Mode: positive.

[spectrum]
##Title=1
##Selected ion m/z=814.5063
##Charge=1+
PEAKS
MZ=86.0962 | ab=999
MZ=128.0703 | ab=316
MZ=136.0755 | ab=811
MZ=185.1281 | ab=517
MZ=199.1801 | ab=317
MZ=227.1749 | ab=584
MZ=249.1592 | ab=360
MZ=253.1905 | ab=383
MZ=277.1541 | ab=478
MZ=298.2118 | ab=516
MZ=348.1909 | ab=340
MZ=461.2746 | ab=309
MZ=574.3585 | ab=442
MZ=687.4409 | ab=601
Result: Low-mass fragments fit 136.0755 C8H10NO+, 128.0703 C6H10NO2+, 86.0962 C5H12N+. Possible markers: 136.0755 (tyrosine immonium), 86.0962 (leucine or isoleucine immonium). Elutes at 315 s.

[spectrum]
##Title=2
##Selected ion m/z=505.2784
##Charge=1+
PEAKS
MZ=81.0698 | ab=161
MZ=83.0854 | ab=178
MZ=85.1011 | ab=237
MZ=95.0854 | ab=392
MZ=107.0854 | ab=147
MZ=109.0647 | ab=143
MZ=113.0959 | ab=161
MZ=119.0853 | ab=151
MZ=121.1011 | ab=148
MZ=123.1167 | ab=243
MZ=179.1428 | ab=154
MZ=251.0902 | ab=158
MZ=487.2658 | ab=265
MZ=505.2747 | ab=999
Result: Low-mass fragments fit 123.1167 C9H15+, 119.0853 C9H11+, 113.0959 C7H13O+, 107.0854 C8H11+, 95.0854 C7H11+, 85.1011 C6H13+, 83.0854 C6H11+, 81.0698 C6H9+. Elutes at 307 s.

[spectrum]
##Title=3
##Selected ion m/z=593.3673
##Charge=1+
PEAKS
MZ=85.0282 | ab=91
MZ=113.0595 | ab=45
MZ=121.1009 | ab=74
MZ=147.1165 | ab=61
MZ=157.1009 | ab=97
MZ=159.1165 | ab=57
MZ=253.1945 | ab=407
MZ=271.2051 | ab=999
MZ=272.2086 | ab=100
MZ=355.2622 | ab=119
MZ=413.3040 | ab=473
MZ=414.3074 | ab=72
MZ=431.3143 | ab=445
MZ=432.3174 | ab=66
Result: Neutral losses: C6H10O5 to 431.3143, C6H12O6 to 413.3040. Peaks explained: 431.3143 C27H43O4+, 413.3040 C27H41O3+, 271.2051 C19H27O+. [M+H]+ of C33H52O9; a weak lead is CC1C2C(CC3C4CC=C5CC(O)CCC5(C)C4CCC32C)OC12CCC(C)(COC1OC(CO)C(O)C(O)C1O)O2 or something close to it. Class: Steroids and steroid derivatives. Elutes at 312 s.

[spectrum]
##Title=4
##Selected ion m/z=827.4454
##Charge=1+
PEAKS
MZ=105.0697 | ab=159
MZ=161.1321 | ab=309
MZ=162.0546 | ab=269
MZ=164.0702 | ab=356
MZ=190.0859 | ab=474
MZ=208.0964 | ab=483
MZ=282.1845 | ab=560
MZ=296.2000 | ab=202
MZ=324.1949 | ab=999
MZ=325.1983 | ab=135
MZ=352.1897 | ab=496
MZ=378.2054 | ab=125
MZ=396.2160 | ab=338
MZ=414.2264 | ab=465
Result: Fragment formulas: 414.2264 C24H32NO5+, 352.1897 C22H26NO3+, 324.1949 C21H26NO2+, 282.1845 C19H24NO+, 208.0964 C11H14NO3+, 190.0859 C11H12NO2+. Ion formula probably C48H63N2O10+. Elutes at 313 s.

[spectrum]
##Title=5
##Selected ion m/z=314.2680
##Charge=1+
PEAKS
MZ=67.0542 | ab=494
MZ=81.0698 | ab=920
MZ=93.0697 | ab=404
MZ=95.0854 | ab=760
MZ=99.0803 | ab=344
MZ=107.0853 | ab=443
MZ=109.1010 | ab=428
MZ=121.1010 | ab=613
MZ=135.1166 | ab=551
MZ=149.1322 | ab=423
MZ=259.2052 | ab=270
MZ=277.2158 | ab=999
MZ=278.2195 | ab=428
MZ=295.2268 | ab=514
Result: Ion formula C18H36NO3+; adduct and structure open. Another ion of the same compound would help confirm this. Elutes at 313 s.

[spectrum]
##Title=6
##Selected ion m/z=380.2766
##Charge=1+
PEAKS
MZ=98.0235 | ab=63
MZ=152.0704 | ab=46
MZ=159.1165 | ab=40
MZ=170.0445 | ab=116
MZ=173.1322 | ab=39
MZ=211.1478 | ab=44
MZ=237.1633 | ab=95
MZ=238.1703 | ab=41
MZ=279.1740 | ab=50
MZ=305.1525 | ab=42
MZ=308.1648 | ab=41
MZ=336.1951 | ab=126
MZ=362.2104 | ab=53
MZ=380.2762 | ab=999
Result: Ion formula C20H39NNaO4+; adduct and structure open. Another ion of the same compound would help confirm this. Elutes at 303 s.

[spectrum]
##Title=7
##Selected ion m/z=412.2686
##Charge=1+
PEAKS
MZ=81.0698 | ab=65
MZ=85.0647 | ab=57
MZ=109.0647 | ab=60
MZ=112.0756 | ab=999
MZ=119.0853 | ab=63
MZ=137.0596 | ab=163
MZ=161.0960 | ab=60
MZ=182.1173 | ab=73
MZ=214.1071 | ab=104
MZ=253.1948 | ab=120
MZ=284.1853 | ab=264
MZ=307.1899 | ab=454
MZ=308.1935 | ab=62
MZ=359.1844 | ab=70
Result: Ion formula C22H38NO6+; adduct and structure open. A better scan would help confirm this. Elutes at 306 s.

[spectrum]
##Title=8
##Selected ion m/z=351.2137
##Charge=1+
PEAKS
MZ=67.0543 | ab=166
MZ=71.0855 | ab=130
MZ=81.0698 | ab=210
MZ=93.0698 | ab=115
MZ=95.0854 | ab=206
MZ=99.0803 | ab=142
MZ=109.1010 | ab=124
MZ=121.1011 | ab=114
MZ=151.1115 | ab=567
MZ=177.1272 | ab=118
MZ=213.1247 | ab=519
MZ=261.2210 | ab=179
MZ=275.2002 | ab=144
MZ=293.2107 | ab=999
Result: Ion formula probably C18H32NaO5+. Another ion of the same compound would help confirm this. Elutes at 298 s.

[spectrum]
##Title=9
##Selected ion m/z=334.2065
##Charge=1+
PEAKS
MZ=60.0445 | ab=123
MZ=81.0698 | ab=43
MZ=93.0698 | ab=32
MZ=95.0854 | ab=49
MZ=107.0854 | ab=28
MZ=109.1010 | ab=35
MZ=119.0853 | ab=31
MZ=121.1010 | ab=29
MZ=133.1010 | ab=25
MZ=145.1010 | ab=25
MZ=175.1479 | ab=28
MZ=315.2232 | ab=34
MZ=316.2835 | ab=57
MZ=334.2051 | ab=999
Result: Low-mass fragments fit 133.1010 C10H13+, 119.0853 C9H11+, 109.1010 C8H13+, 107.0854 C8H11+, 95.0854 C7H11+, 93.0698 C7H9+, 81.0698 C6H9+, 60.0445 C2H6NO+. Elutes at 312 s.

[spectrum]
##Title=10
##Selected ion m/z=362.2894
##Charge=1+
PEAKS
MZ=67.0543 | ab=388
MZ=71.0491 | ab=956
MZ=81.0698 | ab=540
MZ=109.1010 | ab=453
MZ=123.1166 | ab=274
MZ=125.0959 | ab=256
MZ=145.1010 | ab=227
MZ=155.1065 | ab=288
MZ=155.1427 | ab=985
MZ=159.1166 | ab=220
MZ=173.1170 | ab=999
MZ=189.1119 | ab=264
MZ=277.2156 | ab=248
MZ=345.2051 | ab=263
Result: Assigned ions: 173.1170 C9H17O3+, 155.1427 C10H19O+, 71.0491 C4H7O+. A weak lead: FA 19:1;O3, C19H36O5, [M+NH4]+. Elutes at 310 s.

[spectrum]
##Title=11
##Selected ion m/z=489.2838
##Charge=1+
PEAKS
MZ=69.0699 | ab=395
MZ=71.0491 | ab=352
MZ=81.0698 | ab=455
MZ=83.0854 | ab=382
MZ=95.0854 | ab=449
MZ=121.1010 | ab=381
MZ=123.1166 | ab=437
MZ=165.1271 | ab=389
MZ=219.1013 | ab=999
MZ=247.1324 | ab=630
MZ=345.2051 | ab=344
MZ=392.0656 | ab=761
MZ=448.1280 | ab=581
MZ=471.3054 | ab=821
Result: Ion formula C28H41O7+; adduct and structure open. A better scan would help confirm this. Elutes at 310 s.

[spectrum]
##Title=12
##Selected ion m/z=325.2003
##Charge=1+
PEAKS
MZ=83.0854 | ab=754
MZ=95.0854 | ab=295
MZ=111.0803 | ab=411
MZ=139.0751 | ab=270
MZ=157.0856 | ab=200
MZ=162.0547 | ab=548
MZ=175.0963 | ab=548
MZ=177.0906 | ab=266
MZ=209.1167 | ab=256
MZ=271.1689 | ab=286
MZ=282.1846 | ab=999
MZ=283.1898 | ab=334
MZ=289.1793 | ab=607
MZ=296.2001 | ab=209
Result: Neutral losses: 2 H2O to 289.1793, 3 H2O to 271.1689. Ion formula C18H29O5+; adduct and structure open. Elutes at 311 s.

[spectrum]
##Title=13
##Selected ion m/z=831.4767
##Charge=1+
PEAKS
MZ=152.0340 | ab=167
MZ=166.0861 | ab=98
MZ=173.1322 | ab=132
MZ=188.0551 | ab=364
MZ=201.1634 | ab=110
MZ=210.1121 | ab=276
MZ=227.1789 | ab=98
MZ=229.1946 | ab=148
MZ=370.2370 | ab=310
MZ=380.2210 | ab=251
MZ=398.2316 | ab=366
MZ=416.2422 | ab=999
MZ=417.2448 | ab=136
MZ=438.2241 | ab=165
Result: Fragment formulas: 416.2422 C24H34NO5+, 398.2316 C24H32NO4+, 370.2370 C23H32NO3+, 188.0551 C7H10NO5+. Ion formula probably C48H67N2O10+. Elutes at 304 s.

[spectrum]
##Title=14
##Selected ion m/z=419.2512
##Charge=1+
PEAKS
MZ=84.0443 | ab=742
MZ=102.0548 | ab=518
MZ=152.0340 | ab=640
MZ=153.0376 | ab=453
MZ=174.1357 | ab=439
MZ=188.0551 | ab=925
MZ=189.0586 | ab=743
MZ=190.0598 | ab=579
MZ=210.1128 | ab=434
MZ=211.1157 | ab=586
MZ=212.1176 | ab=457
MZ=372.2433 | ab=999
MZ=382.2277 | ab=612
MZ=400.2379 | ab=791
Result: Low-mass fragments fit 102.0548 C4H8NO2+, 84.0443 C4H6NO+. Possible markers: 84.0443 (glutamate or glutamine fragment). Elutes at 301 s.

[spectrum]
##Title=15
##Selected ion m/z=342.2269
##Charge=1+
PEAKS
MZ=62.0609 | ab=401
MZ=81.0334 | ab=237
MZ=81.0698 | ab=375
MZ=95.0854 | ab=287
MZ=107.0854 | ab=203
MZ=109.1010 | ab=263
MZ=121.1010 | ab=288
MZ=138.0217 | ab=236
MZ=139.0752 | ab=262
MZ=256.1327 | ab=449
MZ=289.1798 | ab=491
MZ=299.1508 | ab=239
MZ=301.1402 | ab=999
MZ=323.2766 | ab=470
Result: Fragment formulas: 289.1798 C18H25O3+, 109.1010 C8H13+, 95.0854 C7H11+, 81.0698 C6H9+. Ion formula probably C18H32NO5+. Elutes at 302 s.

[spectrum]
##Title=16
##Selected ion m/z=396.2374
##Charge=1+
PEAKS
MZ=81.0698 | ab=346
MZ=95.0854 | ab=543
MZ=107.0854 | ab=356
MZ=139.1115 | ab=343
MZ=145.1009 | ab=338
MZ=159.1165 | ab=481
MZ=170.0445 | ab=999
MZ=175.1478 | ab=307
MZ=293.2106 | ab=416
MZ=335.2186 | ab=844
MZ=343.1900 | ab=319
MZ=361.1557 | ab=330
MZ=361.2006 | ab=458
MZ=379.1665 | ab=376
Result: Neutral losses: H2O + NH3 to 361.2006. Assigned ions: 170.0445 C7H8NO4+, 95.0854 C7H11+. Ion formula probably C21H34NO6+. Elutes at 309 s.

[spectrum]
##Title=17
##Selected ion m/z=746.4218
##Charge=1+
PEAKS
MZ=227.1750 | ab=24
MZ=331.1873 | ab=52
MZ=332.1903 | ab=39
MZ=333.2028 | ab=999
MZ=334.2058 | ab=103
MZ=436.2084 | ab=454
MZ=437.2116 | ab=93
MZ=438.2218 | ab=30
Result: Tentative formulas, best first: C40H64N3O6S2+ 0.10. Elutes at 312 s.

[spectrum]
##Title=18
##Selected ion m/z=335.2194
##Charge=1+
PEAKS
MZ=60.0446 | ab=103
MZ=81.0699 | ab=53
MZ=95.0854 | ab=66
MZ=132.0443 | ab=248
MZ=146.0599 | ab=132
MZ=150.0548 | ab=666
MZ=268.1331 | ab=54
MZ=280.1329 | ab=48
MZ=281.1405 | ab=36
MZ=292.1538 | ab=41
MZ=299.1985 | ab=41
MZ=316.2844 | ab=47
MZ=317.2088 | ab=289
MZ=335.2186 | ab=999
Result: Neutral losses: H2O to 317.2088. Ion formula probably C18H32NaO4+. A better scan would help confirm this. Elutes at 305 s.

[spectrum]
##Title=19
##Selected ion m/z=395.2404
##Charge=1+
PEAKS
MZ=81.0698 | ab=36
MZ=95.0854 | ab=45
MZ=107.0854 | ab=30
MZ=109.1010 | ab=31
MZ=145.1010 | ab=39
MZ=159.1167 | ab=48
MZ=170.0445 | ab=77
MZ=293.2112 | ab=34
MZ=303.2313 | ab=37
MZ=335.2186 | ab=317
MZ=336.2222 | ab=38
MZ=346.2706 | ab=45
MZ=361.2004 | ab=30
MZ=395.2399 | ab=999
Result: Neutral losses: C2H4O2 to 335.2186. Low-mass fragments fit 170.0445 C7H8NO4+, 159.1167 C12H15+, 145.1010 C11H13+, 109.1010 C8H13+, 107.0854 C8H11+, 95.0854 C7H11+, 81.0698 C6H9+. Elutes at 309 s.

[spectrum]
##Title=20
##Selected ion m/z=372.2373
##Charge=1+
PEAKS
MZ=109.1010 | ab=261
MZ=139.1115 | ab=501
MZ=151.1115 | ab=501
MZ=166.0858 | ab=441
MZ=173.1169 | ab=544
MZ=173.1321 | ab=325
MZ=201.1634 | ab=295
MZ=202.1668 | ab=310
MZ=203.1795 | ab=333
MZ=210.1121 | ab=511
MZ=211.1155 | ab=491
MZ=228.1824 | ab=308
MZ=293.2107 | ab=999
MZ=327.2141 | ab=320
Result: Low-mass fragments fit 173.1169 C9H17O3+, 151.1115 C10H15O+, 139.1115 C9H15O+, 109.1010 C8H13+. Tentative formulas, best first: C19H34NO6+ 0.32. Elutes at 302 s.

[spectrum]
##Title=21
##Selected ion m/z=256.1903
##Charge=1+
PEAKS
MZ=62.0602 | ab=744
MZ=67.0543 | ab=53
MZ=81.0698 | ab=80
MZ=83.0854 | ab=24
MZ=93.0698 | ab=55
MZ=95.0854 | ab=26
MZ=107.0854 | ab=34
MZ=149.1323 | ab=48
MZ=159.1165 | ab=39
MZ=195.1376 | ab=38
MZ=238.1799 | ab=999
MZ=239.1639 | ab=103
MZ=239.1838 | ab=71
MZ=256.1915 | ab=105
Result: Neutral losses: NH3 to 239.1639, H2O to 238.1799. Fragment formulas: 238.1799 C14H24NO2+, 62.0602 C2H8NO+. A weak lead: NAE 12:2;O, C14H25NO3, [M+H]+. Elutes at 298 s.

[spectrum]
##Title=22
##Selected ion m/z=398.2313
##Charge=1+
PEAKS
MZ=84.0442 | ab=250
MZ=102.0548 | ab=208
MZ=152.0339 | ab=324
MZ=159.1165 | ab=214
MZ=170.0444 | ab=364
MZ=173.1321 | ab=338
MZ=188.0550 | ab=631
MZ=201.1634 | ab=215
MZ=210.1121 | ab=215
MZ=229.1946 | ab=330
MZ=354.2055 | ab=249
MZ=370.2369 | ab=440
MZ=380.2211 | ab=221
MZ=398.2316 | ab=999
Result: Neutral losses: H2O to 380.2211, CO to 370.2369. Fragment formulas: 370.2369 C23H32NO3+, 173.1321 C13H17+, 170.0444 C7H8NO4+. C24H32NO4+; most likely C24H31NO4 as [M+H]+. No structure assigned. Elutes at 304 s.
Ranked candidates for C24H31NO4 [M+H]+: Altercrasin E, CC=CC1C=C2C=CC3CC(C)CCC3C2(C)C(=O)C12C(=O)NC(C(C)O)C2=O: 15% | CC=CC=CC1C=CC2CC(C)C=CC2C1(C)C(O)=C1C(=O)NC(C(C)O)C1=O (in silico): 10% | not listed: 75%

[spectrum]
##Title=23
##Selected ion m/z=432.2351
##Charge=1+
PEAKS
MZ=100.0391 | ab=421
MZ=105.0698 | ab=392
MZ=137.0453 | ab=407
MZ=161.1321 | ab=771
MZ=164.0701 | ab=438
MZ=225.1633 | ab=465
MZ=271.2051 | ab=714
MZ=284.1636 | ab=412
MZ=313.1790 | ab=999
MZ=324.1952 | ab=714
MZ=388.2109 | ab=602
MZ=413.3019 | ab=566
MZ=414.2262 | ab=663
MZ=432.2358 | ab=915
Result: Ion formula probably C22H35NNaO6+. Another ion of the same compound would help confirm this. Elutes at 314 s.

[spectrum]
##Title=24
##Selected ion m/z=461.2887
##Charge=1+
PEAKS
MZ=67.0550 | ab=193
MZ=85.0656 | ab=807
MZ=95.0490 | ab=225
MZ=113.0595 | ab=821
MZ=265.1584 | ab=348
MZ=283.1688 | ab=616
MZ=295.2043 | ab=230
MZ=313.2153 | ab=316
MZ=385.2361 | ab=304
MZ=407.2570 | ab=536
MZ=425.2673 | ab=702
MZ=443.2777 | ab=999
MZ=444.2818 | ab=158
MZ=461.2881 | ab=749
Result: Neutral losses: H2O to 443.2777, 2 H2O to 425.2673, 3 H2O to 407.2570. Peaks explained: 443.2777 C27H39O5+, 113.0595 C6H9O2+, 85.0656 C5H9O+. C27H41O6+; most likely C27H40O6 as [M+H]+. No structure assigned. Elutes at 315 s.

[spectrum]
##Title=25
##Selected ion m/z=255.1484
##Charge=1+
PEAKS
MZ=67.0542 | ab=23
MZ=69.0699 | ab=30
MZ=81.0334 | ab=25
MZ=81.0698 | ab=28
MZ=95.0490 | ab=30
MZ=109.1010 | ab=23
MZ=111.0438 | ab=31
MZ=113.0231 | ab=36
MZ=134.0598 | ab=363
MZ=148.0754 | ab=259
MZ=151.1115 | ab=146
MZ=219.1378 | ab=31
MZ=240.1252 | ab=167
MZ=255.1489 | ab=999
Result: C16H19N2O+; most likely C16H18N2O as [M+H]+. No structure assigned. A better scan would help confirm this. Elutes at 309 s.
Ranked candidates for C16H18N2O [M+H]+: N,N-dimethyl-4-[4-(methylamino)benzoyl]aniline, CNc1ccc(C(=O)c2ccc(N(C)C)cc2)cc1: 45% | not listed: 55%

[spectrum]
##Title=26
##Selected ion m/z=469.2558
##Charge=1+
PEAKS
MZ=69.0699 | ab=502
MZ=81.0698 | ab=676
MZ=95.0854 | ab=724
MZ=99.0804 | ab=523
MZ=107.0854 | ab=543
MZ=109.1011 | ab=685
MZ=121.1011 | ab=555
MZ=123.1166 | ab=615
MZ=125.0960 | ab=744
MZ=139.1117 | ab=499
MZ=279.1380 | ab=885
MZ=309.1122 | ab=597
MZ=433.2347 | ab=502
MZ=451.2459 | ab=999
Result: Neutral losses: H2O to 451.2459, 2 H2O to 433.2347. Low-mass fragments fit 125.0960 C8H13O+, 123.1166 C9H15+, 109.1011 C8H13+, 107.0854 C8H11+, 99.0804 C6H11O+, 95.0854 C7H11+, 81.0698 C6H9+, 69.0699 C5H9+. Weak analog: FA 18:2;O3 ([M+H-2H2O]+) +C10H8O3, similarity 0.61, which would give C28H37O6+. Elutes at 297 s.

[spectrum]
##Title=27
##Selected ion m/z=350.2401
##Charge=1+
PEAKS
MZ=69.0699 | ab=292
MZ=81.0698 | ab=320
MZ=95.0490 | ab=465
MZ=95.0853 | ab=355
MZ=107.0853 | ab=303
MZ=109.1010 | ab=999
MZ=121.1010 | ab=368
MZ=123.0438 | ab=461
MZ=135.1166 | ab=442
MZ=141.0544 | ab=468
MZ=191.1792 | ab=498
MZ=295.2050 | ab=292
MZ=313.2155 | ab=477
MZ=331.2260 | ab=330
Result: Ion formula probably C21H33O4+. The selected precursor is its M+1 isotope peak. Elutes at 311 s.

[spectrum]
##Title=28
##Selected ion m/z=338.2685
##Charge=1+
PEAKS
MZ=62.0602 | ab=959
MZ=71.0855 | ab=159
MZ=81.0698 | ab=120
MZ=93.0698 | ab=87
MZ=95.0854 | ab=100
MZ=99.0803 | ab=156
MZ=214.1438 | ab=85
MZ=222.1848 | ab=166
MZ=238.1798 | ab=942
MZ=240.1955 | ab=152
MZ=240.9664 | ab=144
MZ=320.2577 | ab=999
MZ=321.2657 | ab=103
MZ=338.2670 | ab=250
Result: Neutral losses: H2O to 320.2577. Fragment formulas: 320.2577 C20H34NO2+, 238.1798 C14H24NO2+, 222.1848 C14H24NO+, 99.0803 C6H11O+, 71.0855 C5H11+, 62.0602 C2H8NO+. Likely the lipid NAE 18:3;O (C20H35NO3, [M+H]+). Elutes at 297 s.

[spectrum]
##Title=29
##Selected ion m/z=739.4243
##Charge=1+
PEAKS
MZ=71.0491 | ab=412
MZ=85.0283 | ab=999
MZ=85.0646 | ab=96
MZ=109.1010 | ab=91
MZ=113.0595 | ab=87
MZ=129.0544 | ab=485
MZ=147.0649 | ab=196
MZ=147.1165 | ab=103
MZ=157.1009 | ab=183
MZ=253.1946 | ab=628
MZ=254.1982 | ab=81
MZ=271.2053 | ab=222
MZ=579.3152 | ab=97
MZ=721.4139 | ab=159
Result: Neutral losses: H2O to 721.4139. Main product ions: 253.1946 C19H25+, 85.0283 C4H5O2+. [M+H]+ of C39H62O13; a weak lead is CC1OC(OC2C(OC3CCC4(C)C(=CCC5C4CCC4(C)C5CC5OC6(CCC(CO)CO6)C(C)C54)C3)OC(CO)C(O)C2O)C(O)C(O)C1O or something close to it. Elutes at 304 s.

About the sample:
Organism: Alternaria
Instrument: Q Exactive
Study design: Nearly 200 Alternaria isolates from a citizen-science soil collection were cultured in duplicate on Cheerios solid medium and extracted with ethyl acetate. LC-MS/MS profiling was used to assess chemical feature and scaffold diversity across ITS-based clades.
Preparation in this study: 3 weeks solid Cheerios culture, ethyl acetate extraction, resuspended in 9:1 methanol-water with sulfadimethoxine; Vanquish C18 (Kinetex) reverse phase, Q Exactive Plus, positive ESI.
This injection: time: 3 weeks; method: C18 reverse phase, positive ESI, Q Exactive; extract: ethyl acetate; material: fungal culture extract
Study: Chemical and Genetic Fungal Diversity
Accession: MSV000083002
